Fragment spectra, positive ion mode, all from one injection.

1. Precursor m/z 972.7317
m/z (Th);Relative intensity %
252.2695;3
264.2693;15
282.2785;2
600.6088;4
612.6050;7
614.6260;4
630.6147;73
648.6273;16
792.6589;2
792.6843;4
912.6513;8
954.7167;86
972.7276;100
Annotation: Composition C54H102NO13+; not identified further. Likely class: Sphingolipids. Retention time: 7.6 min.
Fragment ions: 972.7276 C54H102NO13+ (precursor); 792.6843 C52H90NO4+ (loss of C2H12O9); 648.6273 C42H82NO3+; 630.6147 C42H80NO2+; 614.6260 C42H80NO+; 600.6088 C41H78NO+; 264.2693 C18H34N+

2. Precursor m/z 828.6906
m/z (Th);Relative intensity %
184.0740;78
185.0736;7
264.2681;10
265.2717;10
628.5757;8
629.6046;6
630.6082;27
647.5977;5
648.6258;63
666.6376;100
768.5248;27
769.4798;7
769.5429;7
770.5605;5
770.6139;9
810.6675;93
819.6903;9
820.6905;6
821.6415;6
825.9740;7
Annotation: Mass differences fit C6H10O5 to 666.6376, C6H12O6 to 648.6258. Retention time: 7.7 min.

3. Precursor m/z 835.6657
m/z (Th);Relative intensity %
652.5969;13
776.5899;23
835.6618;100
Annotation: [M+Na]+ of SM 42:2;O2, C47H93N2O6P. Retention time: 7.7 min.
Fragment ions: 835.6618 C47H93N2NaO6P+ (precursor); 776.5899 C44H84NNaO6P+ (loss of C3H9N)

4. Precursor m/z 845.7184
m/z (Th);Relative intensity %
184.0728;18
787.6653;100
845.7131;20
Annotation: Best ion formula, uncertain: C48H97N2O9+. Another ion of the same compound would help confirm this. Retention time: 7.7 min.
Fragment ions: 845.7131 C48H97N2O9+ (precursor); 787.6653 C46H91O9+ (loss of C2H6N2); 184.0728 C9H12O4+•

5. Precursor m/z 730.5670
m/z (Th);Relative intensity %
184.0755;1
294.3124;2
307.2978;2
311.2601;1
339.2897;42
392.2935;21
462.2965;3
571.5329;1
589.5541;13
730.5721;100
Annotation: A weak lead: PE O-36:2, C41H80NO7P, [M+H]+. Retention time: 7.7 min.
Fragment ions: 730.5721 C41H81NO7P+ (precursor); 589.5541 C39H73O3+ (loss of C2H8NO4P); 462.2965 C23H45NO6P+; 339.2897 C21H39O3+; 307.2978 C21H39O+

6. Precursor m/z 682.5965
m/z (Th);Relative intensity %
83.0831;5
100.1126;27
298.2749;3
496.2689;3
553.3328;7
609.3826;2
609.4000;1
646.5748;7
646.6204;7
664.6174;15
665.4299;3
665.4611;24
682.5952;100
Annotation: Mass differences fit HCl to 646.6204, 2 H2O to 646.5748. Small ions: 100.1126 C6H14N+. Retention time: 7.8 min.

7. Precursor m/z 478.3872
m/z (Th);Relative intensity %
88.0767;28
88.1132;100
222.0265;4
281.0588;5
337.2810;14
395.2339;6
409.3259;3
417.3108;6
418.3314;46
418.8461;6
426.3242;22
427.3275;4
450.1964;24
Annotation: Best ion formula, uncertain: C29H52NO4+. This scan alone may not settle the call. Retention time: 7.8 min.

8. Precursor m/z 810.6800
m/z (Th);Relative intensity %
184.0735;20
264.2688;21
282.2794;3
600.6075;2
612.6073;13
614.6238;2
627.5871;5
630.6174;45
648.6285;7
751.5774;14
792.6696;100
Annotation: A weak lead: HexCer 42:2;O2, C48H91NO8, [M+H]+. Retention time: 7.9 min.
Fragment ions: 792.6696 C48H90NO7+ (loss of H2O); 648.6285 C42H82NO3+ (loss of C6H10O5); 630.6174 C42H80NO2+ (loss of C6H12O6); 612.6073 C42H78NO+ (loss of C6H14O7); 264.2688 C18H34N+; 184.0735 C9H12O4+•

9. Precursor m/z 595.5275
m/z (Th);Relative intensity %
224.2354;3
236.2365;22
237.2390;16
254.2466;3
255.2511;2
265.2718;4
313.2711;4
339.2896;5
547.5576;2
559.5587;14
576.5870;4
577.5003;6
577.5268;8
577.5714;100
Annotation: Best ion formula, uncertain: C37H71O5+. Much of the strong signal is not assigned to this ion. Retention time: 8.0 min.

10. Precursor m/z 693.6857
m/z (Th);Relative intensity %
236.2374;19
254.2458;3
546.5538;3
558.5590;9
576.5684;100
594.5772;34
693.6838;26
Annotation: Formula candidates: C44H89N2O3+ 0.42. Retention time: 8.0 min.

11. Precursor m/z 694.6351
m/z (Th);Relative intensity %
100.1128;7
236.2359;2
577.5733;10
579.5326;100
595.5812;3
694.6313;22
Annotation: Best ion formula, uncertain: C43H84NO5+. Retention time: 8.0 min.
Fragment ions: 694.6313 C43H84NO5+ (precursor); 579.5326 C37H71O4+ (loss of C6H13NO); 577.5733 C42H73+ (loss of CH11NO5); 100.1128 C6H14N+

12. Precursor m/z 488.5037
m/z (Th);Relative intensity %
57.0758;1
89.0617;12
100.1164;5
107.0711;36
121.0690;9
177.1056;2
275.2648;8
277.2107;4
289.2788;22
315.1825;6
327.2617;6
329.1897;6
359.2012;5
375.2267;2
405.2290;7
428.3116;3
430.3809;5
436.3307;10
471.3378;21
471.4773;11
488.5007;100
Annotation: Best ion formula, uncertain: C30H66NO3+. Retention time: 8.0 min.

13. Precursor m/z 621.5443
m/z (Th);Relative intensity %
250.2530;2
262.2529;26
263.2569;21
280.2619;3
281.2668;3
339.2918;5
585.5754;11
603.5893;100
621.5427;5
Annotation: Best ion formula, uncertain: C39H73O5+. Much of the strong signal is not assigned to this ion. Retention time: 8.0 min.

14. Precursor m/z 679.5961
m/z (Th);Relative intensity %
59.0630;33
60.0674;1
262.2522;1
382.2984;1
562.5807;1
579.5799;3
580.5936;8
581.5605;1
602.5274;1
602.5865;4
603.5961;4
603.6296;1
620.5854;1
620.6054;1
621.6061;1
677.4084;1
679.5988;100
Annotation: Best ion formula, uncertain: C41H79N2O5+. Another ion of the same compound would help confirm this. Retention time: 8.0 min.

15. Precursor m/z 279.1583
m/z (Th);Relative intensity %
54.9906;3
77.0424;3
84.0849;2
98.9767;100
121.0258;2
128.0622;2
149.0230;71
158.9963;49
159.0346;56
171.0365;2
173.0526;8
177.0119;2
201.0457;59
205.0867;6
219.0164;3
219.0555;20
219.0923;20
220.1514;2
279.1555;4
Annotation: Reads as calcium adduct ion (CaC10H27N2O4+). Retention time: 8.1 min.

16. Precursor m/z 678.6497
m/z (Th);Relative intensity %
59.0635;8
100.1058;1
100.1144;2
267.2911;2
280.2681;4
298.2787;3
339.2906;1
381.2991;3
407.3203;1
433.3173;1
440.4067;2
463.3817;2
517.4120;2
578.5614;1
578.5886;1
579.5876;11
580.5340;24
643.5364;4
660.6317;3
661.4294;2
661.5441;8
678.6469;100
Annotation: Likely inorganic or metal-containing ion. This scan alone may not settle the call. Retention time: 8.1 min.

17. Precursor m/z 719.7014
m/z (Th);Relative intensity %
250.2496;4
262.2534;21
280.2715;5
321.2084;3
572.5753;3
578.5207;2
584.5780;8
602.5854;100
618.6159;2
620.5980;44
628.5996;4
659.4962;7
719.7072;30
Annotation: Formula candidates: C46H91N2O3+ 0.75. If right, neutral C46H90N2O3, [M+H]+. Under C46H91N2O3+: assigned ions: 620.5980 C40H78NO3+, 602.5854 C40H76NO2+, 262.2534 C18H32N+. Retention time: 8.1 min.

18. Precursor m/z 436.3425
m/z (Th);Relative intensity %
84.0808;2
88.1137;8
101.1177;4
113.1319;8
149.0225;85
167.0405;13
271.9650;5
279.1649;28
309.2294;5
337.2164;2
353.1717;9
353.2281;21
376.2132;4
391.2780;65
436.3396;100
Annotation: Best ion formula, uncertain: C26H46NO4+. This scan alone may not settle the call. Retention time: 8.1 min.

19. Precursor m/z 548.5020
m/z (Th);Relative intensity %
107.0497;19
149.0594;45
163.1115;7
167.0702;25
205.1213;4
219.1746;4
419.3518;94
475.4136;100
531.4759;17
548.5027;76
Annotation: Likely Irganox 1076, CCCCCCCCCCCCCCCCCCOC(=O)CCc1cc(C(C)(C)C)c(O)c(C(C)(C)C)c1 or a close isomer (C35H62O3, [M+NH4]+). Likely class: Fatty Acyls. Retention time: 8.1 min.
Structure candidates for C35H62O3 [M+NH4]+, most likely first: Irganox 1076, CCCCCCCCCCCCCCCCCCOC(=O)CCc1cc(C(C)(C)C)c(O)c(C(C)(C)C)c1 39%; octadecyl 3-(2,3-ditert-butyl-4-hydroxyphenyl)propanoate, CCCCCCCCCCCCCCCCCCOC(=O)CCc1ccc(O)c(C(C)(C)C)c1C(C)(C)C 3%; not listed 58%
Fragment ions: 548.5027 C35H66NO3+ (precursor); 531.4759 C35H63O3+ (loss of NH3); 475.4136 C31H55O3+ (loss of C4H11N); 419.3518 C27H47O3+ (loss of C8H19N); 205.1213 C13H17O2+; 167.0702 C9H11O3+; 163.1115 C11H15O+; 149.0594 C9H9O2+; 107.0497 C7H7O+

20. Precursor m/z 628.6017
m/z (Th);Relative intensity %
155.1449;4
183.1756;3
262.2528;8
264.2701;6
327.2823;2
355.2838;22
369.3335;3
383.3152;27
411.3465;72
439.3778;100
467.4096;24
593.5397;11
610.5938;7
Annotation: Best ion formula, uncertain: C42H78NO2+. This scan alone may not settle the call. Much of the strong signal is not assigned to this ion. Retention time: 8.1 min.

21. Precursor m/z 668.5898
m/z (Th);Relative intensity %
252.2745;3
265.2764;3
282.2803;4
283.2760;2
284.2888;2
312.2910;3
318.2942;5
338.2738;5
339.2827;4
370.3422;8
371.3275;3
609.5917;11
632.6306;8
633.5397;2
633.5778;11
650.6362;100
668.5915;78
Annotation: Best ion formula, uncertain: C42H79NNaO3+. Another ion of the same compound would help confirm this. Retention time: 8.1 min.

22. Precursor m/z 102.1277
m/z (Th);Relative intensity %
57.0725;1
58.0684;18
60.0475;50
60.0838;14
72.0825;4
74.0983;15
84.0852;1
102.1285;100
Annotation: Best ion formula, uncertain: C6H16N+. Retention time: 8.2 min.

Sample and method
Source: Homo sapiens
Study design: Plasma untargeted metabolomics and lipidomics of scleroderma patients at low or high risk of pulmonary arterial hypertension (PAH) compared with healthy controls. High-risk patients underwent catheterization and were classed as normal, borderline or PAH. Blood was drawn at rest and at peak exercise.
This injection: clinical group: healthy control; method: reversed-phase LC-MS, positive mode, QTOF; treatment: rest; material: plasma
Data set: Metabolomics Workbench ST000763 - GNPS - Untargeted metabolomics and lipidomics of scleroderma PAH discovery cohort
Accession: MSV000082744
